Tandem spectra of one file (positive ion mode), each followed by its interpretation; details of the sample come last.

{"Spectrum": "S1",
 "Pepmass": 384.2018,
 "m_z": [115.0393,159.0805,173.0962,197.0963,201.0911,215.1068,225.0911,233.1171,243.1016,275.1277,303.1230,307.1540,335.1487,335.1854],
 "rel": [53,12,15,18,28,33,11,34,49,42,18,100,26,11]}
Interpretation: Main product ions: 307.1540 C17H23O5+, 275.1277 C16H19O4+, 233.1171 C14H17O3+, 115.0393 C5H7O3+. C19H30NO7+; most likely C19H26O7 as [M+NH4]+. No structure assigned. Elutes at 591 s.

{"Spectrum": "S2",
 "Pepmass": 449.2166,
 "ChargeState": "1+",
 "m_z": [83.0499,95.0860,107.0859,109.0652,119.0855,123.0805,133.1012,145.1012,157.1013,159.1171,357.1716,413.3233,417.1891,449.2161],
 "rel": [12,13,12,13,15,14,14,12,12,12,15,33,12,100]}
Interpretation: Peaks explained: 357.1716 C21H25O5+, 133.1012 C10H13+, 123.0805 C8H11O+, 119.0855 C9H11+, 109.0652 C7H9O+, 95.0860 C7H11+. Ion formula C24H33O8+; adduct and structure open. Elutes at 585 s.

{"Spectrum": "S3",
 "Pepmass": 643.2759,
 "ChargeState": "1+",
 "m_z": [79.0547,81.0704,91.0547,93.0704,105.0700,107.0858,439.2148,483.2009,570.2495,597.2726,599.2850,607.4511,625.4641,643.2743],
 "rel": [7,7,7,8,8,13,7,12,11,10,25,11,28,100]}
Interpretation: Neutral losses: CH2O2 to 597.2726. C35H39N4O8+; most likely C35H38N4O8 as [M+H]+. No structure assigned. Likely class: Tetrapyrroles and derivatives. A better scan would help confirm this. Elutes at 603 s.

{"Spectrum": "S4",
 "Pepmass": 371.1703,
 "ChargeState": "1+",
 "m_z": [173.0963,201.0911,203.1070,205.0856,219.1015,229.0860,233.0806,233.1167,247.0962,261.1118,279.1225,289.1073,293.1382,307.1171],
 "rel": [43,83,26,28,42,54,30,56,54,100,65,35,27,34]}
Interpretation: Main product ions: 261.1118 C15H17O4+, 201.0911 C13H13O2+. Ion formula probably C18H27O8+. Elutes at 496 s.

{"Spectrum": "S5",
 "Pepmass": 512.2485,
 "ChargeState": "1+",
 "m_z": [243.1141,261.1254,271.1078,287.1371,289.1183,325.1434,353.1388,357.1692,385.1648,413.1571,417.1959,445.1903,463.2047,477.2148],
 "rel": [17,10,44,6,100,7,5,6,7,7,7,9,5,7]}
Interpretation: Ion formula C25H38NO10+; adduct and structure open. A better scan would help confirm this. Elutes at 499 s.

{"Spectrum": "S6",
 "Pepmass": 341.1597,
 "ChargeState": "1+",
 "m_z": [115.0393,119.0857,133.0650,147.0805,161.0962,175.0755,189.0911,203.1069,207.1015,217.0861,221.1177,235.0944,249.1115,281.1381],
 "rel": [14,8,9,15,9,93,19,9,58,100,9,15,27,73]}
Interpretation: Fragment formulas: 281.1381 C15H21O5+, 175.0755 C11H11O2+. C17H25O7+; most likely C17H24O7 as [M+H]+. No structure assigned. Elutes at 564 s.
Structure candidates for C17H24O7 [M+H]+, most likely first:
  COC(=O)CCc1oc(C(CCC(=O)OC)OC(C)=O)c(C)c1C (in silico) 0.08
  COC(=O)C1CC=CCC(C(=O)OC)(C(=O)OC)CC(C)C(=O)C1 0.07
  COC(=O)C=CCC(CC=C(C)CCC=O)(C(=O)OC)C(=O)OC 0.05
  COC(=O)C1CC=C(C)CC(C(=O)OC)(C(=O)OC)CCC(=O)C1 0.04
  something else 0.76

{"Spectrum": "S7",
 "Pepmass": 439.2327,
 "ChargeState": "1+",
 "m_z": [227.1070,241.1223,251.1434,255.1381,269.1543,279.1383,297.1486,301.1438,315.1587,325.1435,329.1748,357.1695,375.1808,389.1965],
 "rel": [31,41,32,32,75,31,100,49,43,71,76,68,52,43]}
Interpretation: Fragments: 375.1808 C21H27O6+, 357.1695 C21H25O5+, 329.1748 C20H25O4+, 325.1435 C20H21O4+. C23H35O8+; most likely C23H34O8 as [M+H]+. No structure assigned. Elutes at 588 s.

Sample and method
Source given for the study: environmental samples
Mass spectrometer: Q Exactive
Preparation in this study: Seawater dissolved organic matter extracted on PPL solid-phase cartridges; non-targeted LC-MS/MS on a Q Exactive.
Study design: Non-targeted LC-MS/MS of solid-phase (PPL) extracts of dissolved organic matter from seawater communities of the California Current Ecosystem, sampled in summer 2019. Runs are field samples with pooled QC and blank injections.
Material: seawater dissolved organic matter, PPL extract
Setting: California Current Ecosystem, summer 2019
Extract: PPL solid-phase extraction
Dataset: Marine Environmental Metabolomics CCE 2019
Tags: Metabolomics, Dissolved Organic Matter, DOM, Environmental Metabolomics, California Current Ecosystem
